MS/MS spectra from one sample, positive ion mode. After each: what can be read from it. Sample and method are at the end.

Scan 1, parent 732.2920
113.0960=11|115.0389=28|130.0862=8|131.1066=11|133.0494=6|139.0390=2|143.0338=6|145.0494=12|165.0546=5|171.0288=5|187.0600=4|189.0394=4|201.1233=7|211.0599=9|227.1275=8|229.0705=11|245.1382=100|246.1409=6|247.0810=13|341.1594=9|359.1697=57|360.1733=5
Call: By mass alone: 171.0288 C7H7O5+, 145.0494 C6H9O4+, 143.0338 C6H7O4+, 133.0494 C5H9O4+, 131.1066 C7H15O2+, 130.0862 C6H12NO2+, 115.0389 C5H7O3+, 113.0960 C7H13O+. Candidate ion formulas, none certain: C37H47N3NaO9S+ (100% of fragment height). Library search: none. Retention time: 3.9 min.

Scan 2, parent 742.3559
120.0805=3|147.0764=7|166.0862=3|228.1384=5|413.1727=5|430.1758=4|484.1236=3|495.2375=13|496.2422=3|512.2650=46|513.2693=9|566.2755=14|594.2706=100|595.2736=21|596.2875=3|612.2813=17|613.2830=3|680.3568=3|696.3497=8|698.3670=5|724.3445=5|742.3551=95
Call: By mass alone: 147.0764 C5H11N2O3+. Candidate ion formulas, none certain: C38H52N3O12+ (93% of fragment height); C39H48N7O8+ (97% of fragment height). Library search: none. Retention time: 4.4 min.

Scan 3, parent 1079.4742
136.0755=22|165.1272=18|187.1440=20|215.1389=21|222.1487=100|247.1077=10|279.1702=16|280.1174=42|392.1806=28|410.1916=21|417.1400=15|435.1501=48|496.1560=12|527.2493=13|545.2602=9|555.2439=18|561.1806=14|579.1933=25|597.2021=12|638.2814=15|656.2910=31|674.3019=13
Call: By mass alone: 165.1272 C11H17O+, 136.0755 C8H10NO+. Often a marker: 136.0755 (tyrosine immonium); isomers are possible. No formula scored well. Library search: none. Retention time: 4.9 min.

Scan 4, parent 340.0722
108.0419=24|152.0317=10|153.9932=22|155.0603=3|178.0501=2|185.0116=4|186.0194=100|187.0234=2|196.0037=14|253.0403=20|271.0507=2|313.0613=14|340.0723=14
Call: Mass differences fit HCN to 313.0613. Candidate ion formulas, none certain: C15H15N3NaO3S+ (95% of fragment height). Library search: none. Retention time: 3.8 min.

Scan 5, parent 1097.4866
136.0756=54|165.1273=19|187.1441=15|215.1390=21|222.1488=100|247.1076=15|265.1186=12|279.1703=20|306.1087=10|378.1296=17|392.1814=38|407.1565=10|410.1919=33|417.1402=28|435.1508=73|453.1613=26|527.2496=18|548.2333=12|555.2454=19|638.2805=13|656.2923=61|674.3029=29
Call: By mass alone: 165.1273 C11H17O+, 136.0756 C8H10NO+. Often a marker: 136.0756 (tyrosine immonium); isomers are possible. No formula scored well. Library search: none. Retention time: 4.8 min.

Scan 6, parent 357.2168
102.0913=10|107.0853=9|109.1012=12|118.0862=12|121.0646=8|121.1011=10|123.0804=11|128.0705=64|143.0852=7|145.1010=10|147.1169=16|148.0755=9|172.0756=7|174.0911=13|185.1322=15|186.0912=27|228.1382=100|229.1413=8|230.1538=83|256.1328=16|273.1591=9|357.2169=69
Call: Candidate ion formulas, none certain: C21H29N2O3+ (97% of fragment height). Top candidate: [M+H]+ of C21H28N2O3. Under C21H29N2O3+: fragments: 273.1591 C16H21N2O2+, 256.1328 C16H18NO2+, 230.1538 C15H20NO+, 228.1382 C15H18NO+, 186.0912 C12H12NO+, 185.1322 C14H17+, 174.0911 C11H12NO+, 172.0756 C11H10NO+, 148.0755 C9H10NO+, 147.1169 C11H15+, 145.1010 C11H13+, 143.0852 C11H11+, 128.0705 C6H10NO2+, 123.0804 C8H11O+, 121.1011 C9H13+, 121.0646 C8H9O+, 118.0862 C5H12NO2+, 109.1012 C8H13+, 107.0853 C8H11+, 102.0913 C5H12NO+. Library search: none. Retention time: 4.8 min.

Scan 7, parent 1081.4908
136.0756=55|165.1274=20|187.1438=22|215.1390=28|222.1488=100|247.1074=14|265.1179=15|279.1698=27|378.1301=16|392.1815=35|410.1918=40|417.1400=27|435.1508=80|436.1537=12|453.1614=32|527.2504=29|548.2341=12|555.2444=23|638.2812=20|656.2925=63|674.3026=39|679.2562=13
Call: By mass alone: 165.1274 C11H17O+, 136.0756 C8H10NO+. Often a marker: 136.0756 (tyrosine immonium); isomers are possible. No formula scored well. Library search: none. Retention time: 5.0 min.

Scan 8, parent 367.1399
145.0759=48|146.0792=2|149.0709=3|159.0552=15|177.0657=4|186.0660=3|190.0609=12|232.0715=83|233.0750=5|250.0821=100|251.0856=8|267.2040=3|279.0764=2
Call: Candidate ion formulas, none certain: C19H19N4O4+ (84% of fragment height). Top candidate: [M+H]+ of C19H18N4O4. Under C19H19N4O4+: main product ions: 250.0821 C11H12N3O4+, 232.0715 C11H10N3O3+, 190.0609 C9H8N3O2+, 177.0657 C9H9N2O2+, 159.0552 C9H7N2O+, 145.0759 C9H9N2+. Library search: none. Retention time: 4.8 min.

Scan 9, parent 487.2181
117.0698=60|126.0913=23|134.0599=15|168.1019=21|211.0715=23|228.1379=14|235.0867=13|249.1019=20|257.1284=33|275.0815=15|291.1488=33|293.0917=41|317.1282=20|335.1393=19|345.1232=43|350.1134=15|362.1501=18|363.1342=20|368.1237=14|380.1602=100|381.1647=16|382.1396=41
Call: By mass alone: 168.1019 C9H14NO2+, 126.0913 C7H12NO+, 117.0698 C9H9+. Candidate ion formulas, none certain: C24H31N4O7+ (88% of fragment height). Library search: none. Retention time: 4.1 min.

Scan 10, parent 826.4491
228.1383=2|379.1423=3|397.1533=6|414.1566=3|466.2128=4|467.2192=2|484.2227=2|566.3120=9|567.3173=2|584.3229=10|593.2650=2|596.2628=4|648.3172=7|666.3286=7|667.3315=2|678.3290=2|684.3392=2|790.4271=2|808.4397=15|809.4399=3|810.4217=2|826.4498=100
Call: Mass differences fit H2O to 808.4397, 2 H2O to 790.4271. No formula scored well. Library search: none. Retention time: 5.0 min.

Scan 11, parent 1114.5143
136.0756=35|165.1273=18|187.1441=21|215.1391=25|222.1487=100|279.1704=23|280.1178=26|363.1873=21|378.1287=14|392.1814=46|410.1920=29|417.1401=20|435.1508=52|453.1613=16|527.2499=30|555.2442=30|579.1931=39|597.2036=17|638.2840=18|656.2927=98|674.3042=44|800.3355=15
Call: By mass alone: 165.1273 C11H17O+, 136.0756 C8H10NO+. Often a marker: 136.0756 (tyrosine immonium); isomers are possible. No formula scored well. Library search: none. Retention time: 4.9 min.

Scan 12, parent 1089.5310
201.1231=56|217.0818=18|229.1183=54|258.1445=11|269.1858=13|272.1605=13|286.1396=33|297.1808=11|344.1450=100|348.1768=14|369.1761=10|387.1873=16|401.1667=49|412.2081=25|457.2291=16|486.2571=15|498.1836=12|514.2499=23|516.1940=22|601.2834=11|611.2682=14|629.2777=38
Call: No formula scored well. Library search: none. Retention time: 3.9 min.

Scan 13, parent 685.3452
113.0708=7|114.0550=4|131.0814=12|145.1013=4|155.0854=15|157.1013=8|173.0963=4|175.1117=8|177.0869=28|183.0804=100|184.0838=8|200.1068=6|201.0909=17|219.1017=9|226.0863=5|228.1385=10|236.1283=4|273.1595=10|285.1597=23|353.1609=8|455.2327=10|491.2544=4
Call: By mass alone: 157.1013 C12H13+, 155.0854 C12H11+, 131.0814 C5H11N2O2+, 113.0708 C5H9N2O+. Candidate ion formulas, none certain: C38H50N2NaO8+ (100% of fragment height). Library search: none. Retention time: 4.6 min.

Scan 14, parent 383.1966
100.0756=19 C5H10NO+|102.0912=10 C5H12NO+|107.0854=11 C8H11+|108.0443=18 C6H6NO+|116.0704=16 C5H10NO2+|121.1011=12 C9H13+|123.0802=10 C8H11O+|128.0703=13 C6H10NO2+|130.0497=19 C5H8NO3+|155.0601=13 C10H7N2+|159.1171=11 C12H15+|161.1284=11 C7H17N2O2+|186.0911=12 C12H12NO+|228.1382=79 C15H18NO+|229.1418=11|230.1535=12 C15H20NO+|256.1335=10 C16H18NO2+|278.1747=23 C16H24NO3+|284.1279=10 C17H18NO3+ (loss of C5H9NO)|337.1906=13 C21H25N2O2+ (loss of CH2O2)|365.3148=32|383.1978=100 precursor
Call: Best ion formula, uncertain: C22H27N2O4+. This ion alone may not settle the call. Confidence 0.79. Retention time: 4.2 min.

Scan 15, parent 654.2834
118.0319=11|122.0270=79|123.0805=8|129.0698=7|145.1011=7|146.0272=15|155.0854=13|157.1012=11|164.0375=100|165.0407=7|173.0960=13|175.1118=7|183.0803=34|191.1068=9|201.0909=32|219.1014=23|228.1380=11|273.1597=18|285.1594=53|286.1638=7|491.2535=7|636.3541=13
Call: By mass alone: 157.1012 C12H13+, 155.0854 C12H11+, 145.1011 C11H13+, 129.0698 C10H9+, 123.0805 C8H11O+. Candidate ion formulas, none certain: C34H44N3O8S+ (90% of fragment height). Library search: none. Retention time: 5.0 min.

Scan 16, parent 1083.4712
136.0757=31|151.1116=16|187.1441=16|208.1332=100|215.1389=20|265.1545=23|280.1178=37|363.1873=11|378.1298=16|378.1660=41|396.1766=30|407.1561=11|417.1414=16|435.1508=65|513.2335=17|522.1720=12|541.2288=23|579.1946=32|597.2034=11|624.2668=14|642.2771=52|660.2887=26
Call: By mass alone: 151.1116 C10H15O+, 136.0757 C8H10NO+. Often a marker: 136.0757 (tyrosine immonium); isomers are possible. No formula scored well. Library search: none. Retention time: 4.6 min.

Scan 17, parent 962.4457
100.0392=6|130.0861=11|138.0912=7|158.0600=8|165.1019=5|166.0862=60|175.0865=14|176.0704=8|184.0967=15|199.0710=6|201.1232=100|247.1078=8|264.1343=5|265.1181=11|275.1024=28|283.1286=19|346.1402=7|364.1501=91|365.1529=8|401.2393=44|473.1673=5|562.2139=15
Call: By mass alone: 166.0862 C9H12NO2+, 165.1019 C9H13N2O+, 138.0912 C8H12NO+, 130.0861 C6H12NO2+, 100.0392 C4H6NO2+. No formula scored well. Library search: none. Retention time: 3.8 min.

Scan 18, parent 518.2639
104.0528=17 C4H10NS+|132.0477=3|159.0586=16 C6H11N2OS+|160.0426=45 C6H10NO2S+|183.1126=3|200.1392=3|201.1231=5|245.1860=8 C12H25N2O3+|246.0905=5|256.0748=45|257.0789=2|274.0854=100|275.0883=6|279.1702=3|324.1374=12 C15H22N3O3S+|325.1750=2|341.1633=3|342.1481=8 C15H24N3O4S+|359.1744=10 C15H27N4O4S+|369.2129=6 C17H29N4O5+|387.1692=3|437.2215=3
Call: Best ion formula, uncertain: C22H40N5O7S+. Confidence 0.57. Retention time: 4.0 min.

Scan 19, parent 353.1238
118.0650=6 C8H8N+|164.0454=8 C7H6N3O2+|175.0499=2|176.0454=10 C8H6N3O2+|188.1102=6|189.1138=3|190.0609=5 C9H8N3O2+|190.1059=3|201.0529=3|218.0559=100 C10H8N3O3+|219.0594=6|220.0866=2|236.0664=35 C10H10N3O4+|237.0681=3|246.0661=4 C15H8N3O+|263.0926=3|264.0767=6 C15H10N3O2+ (loss of C3H7NO2)|264.0998=3|275.0921=2|313.1519=3|326.1131=3|336.1213=13 C18H16N4O3+•
Call: Best ion formula, uncertain: C18H17N4O4+. Confidence 0.51. Retention time: 4.3 min.

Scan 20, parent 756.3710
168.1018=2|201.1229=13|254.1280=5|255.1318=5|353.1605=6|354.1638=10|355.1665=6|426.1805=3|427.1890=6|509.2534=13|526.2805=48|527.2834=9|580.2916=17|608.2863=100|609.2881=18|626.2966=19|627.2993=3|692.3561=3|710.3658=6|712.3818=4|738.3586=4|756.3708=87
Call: No formula scored well. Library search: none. Retention time: 4.9 min.

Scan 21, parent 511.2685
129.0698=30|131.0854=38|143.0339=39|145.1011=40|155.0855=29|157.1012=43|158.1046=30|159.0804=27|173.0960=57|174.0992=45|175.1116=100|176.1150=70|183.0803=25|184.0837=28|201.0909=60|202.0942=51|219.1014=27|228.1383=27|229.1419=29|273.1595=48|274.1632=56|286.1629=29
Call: By mass alone: 157.1012 C12H13+, 155.0855 C12H11+, 145.1011 C11H13+, 143.0339 C6H7O4+, 131.0854 C10H11+, 129.0698 C10H9+. No formula scored well. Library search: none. Retention time: 5.0 min.

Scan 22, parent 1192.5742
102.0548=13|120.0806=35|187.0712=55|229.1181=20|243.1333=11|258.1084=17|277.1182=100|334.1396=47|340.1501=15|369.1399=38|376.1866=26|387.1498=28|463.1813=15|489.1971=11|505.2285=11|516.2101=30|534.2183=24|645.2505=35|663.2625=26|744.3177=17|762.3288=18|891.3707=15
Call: By mass alone: 120.0806 C8H10N+, 102.0548 C4H8NO2+. Often a marker: 120.0806 (phenylalanine immonium); isomers are possible. No formula scored well. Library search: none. Retention time: 4.0 min.

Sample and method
Species: Streptomyces sp.
MS platform: Q Exactive
Preparation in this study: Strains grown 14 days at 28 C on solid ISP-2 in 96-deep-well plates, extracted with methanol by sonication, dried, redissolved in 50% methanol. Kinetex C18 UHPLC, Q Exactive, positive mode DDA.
Medium: ISP-2 agar
Extract: methanol
Time: 14 days
Method: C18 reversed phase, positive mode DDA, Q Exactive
Material: culture extract
Project: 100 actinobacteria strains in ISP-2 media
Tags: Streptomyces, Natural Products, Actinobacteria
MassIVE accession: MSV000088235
